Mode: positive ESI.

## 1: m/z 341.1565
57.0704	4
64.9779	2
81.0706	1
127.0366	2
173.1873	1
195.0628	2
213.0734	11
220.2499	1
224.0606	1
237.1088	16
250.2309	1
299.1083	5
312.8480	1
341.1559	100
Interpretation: Ion C15H26NaO7+, likely [M+Na]+ of C15H26O7; structure open. Observed at 52.8 min.

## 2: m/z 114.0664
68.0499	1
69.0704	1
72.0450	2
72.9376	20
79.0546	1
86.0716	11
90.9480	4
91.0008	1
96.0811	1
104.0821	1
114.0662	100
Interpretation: Best ion formula, uncertain: C4H8N3O+. Observed at 52.8 min.

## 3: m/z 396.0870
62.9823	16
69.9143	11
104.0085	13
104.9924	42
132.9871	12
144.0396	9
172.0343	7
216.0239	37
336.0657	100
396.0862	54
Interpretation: Losses from the precursor: C2H4O2 to 336.0657, C6H12O6 to 216.0239. Observed at 53.5 min.

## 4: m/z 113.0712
68.0501	15	C4H6N+ (loss of CH3NO)
69.0341	23	C4H5O+ (loss of CH4N2)
70.0293	100	C3H4NO+ (loss of C2H5N)
70.0657	22	C4H8N+ (loss of HNCO)
72.9377	9
83.0608	20	C4H7N2+ (loss of CH2O)
85.0763	9	C4H9N2+ (loss of CO)
90.0011	73
95.0244	12
95.0606	10	C5H7N2+ (loss of H2O)
96.0083	56
96.0446	20	C5H6NO+ (loss of NH3)
99.0062	21
113.0711	43	C5H9N2O+ precursor
Interpretation: Best ion formula, uncertain: C5H9N2O+. Confidence 0.66. Observed at 53.3 min.

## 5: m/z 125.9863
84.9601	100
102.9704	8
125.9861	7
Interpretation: Likely calcium adduct ion: CaC3H4NO2+. Confidence 0.65. Observed at 53.5 min.

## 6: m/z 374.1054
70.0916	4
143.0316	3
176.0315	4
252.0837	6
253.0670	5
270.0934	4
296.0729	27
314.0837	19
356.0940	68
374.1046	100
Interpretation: Ion C13H21NNaO10+, likely [M+Na]+ of C13H21NO10; structure open. Observed at 53.5 min.

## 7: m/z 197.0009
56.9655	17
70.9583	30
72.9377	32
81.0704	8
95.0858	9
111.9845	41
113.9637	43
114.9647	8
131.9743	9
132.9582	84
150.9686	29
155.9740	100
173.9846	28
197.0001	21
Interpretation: Reads as inorganic or metal-containing ion. Confidence 0.80. Observed at 53.5 min.

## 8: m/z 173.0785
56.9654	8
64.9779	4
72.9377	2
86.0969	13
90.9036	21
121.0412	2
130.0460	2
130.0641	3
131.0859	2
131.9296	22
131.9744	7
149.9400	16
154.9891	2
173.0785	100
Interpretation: No confident match or formula. Observed at 53.2 min.

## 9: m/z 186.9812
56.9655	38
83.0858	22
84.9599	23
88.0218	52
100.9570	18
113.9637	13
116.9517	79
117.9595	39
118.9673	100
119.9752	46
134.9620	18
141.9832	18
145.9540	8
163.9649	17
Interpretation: Reads as inorganic or metal-containing ion. Confidence 0.80. Observed at 53.5 min.

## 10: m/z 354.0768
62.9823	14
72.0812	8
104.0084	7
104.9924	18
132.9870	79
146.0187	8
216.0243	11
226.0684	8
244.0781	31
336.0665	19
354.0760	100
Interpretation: Losses from the precursor: H2O to 336.0665. Low-mass fragments fit 72.0812 C4H10N+. Observed at 52.8 min.

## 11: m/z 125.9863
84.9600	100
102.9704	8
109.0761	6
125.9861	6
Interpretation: Likely calcium adduct ion: CaC3H4NO2+. Confidence 0.65. Observed at 53.1 min.

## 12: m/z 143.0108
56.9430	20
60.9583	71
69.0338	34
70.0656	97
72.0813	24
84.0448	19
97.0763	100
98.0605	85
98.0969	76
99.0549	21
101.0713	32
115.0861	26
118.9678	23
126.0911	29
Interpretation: Not annotated. Observed at 53.1 min.

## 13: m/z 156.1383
58.0658	100	C3H8N+ (loss of C6H10O)
72.9376	29
73.9380	13
83.0495	7	C5H7O+ (loss of C4H11N)
90.9480	7
113.9637	22
114.0663	7
114.9652	18
132.9756	4
156.1381	21	C9H18NO+ precursor
Interpretation: Likely Triacetonamine, CC1(C)CC(=O)CC(C)(C)N1 (C9H17NO, [M+H]+). Class: Piperidines. Confidence 0.88. Observed at 52.7 min.
Candidates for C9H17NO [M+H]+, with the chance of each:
- Triacetonamine, CC1(C)CC(=O)CC(C)(C)N1 (0.88)
- other (0.12)

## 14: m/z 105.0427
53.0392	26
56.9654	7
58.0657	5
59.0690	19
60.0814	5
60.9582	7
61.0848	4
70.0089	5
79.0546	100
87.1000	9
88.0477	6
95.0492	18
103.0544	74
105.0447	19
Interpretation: No confident match or formula. Observed at 53.7 min.

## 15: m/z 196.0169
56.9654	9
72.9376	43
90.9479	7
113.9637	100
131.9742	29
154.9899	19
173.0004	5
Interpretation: Reads as inorganic or metal-containing ion. Confidence 0.80. Observed at 53.5 min.

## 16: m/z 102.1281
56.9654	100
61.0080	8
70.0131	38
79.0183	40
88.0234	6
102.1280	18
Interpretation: Best ion formula, uncertain: C6H16N+. The call may need more than this one scan. Much of the strong signal is not assigned to this ion. Observed at 53.8 min.

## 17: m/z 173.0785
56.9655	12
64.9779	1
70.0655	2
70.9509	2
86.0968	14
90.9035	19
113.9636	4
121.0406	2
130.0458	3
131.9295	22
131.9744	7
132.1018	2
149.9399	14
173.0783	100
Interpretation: Low-mass fragments fit 70.0655 C4H8N+. Observed at 53.6 min.

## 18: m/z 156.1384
58.0658	100	C3H8N+ (loss of C6H10O)
72.9376	30
73.9381	12
83.0496	7	C5H7O+ (loss of C4H11N)
90.9479	8
113.9638	23
114.0663	7
114.9655	18
156.1381	21	C9H18NO+ precursor
Interpretation: Likely Triacetonamine, CC1(C)CC(=O)CC(C)(C)N1 (C9H17NO, [M+H]+). Class: Piperidines. Confidence 0.88. Observed at 53.3 min.
Candidates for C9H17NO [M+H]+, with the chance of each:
- Triacetonamine, CC1(C)CC(=O)CC(C)(C)N1 (0.88)
- other (0.12)

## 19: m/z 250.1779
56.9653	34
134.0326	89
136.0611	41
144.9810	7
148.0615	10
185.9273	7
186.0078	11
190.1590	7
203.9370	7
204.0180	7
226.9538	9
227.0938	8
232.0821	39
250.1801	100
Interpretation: Low-mass fragments fit 148.0615 C6H6N5+. Observed at 53.3 min.

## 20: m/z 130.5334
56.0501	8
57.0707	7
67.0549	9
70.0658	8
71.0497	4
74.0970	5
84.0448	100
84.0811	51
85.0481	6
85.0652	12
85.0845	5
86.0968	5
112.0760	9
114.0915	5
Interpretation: Unknown. Observed at 53.3 min.

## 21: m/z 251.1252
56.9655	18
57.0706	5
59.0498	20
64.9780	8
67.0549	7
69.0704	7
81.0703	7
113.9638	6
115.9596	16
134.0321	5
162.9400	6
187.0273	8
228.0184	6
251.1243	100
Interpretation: Low-mass fragments fit 81.0703 C6H9+. Observed at 53.0 min.

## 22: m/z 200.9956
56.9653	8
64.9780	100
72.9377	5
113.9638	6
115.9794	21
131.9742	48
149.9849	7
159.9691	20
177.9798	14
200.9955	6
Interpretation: Reads as inorganic or metal-containing ion. Confidence 0.80. Observed at 53.5 min.

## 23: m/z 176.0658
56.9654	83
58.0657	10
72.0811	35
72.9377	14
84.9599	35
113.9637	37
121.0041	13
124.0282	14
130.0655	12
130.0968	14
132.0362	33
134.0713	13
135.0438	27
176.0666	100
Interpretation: Unassigned. Observed at 53.1 min.

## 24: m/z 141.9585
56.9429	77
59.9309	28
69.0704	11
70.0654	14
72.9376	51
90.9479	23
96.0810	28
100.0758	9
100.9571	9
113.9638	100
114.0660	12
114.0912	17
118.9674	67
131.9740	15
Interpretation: Reads as inorganic or metal-containing ion. Confidence 0.80. Observed at 53.4 min.

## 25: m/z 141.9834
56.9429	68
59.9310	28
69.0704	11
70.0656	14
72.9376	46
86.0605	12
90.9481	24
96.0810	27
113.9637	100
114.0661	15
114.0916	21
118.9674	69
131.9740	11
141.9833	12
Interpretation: No annotation. Observed at 53.5 min.

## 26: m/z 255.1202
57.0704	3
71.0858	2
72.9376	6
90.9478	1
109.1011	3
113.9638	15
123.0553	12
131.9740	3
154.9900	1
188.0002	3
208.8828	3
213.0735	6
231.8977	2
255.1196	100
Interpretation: Best ion formula, uncertain: C11H20NaO5+. The call may need more than this one scan. Observed at 53.3 min.

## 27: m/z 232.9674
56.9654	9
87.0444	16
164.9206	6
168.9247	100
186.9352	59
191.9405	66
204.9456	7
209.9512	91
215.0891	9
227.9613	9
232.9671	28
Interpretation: Reads as inorganic or metal-containing ion. Confidence 0.80. Observed at 53.6 min.

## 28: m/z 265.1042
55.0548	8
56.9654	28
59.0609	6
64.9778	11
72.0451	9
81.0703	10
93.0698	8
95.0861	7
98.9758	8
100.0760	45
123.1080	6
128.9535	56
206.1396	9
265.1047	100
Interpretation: Low-mass fragments fit 100.0760 C5H10NO+, 95.0861 C7H11+, 93.0698 C7H9+, 81.0703 C6H9+, 59.0609 C2H7N2+. Observed at 53.8 min.

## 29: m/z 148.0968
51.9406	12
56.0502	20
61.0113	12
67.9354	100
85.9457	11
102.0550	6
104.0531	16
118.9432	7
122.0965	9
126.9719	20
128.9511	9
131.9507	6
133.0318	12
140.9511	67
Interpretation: Composition C6H14NO3+; not identified further. This scan alone may not settle the call. Much of the strong signal is not assigned to this ion. Observed at 53.0 min.

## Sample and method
Mass spectrometer: Q Exactive Plus
Sample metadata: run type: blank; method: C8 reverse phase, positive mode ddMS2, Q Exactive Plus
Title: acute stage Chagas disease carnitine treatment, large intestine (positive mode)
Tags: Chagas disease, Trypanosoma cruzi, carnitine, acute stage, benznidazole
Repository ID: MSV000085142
